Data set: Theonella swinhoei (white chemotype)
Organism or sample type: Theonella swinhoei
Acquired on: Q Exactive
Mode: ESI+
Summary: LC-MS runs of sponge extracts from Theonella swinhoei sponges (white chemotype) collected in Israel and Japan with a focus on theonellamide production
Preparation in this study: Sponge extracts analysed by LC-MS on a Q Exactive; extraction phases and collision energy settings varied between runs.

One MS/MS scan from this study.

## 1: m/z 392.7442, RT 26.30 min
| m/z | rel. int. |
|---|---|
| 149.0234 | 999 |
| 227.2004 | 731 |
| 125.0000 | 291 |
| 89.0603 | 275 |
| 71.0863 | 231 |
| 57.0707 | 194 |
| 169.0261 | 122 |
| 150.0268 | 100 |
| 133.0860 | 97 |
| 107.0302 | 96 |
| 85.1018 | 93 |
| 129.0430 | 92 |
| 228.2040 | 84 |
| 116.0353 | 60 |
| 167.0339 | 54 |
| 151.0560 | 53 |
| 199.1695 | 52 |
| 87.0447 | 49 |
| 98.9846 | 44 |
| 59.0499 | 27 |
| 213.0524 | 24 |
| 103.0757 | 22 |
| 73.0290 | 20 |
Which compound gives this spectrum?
Small ions: 116.0353 C4H6NO3+, 89.0603 C4H9O2+, 85.1018 C6H13+, 71.0863 C5H11+, 57.0707 C4H9+.
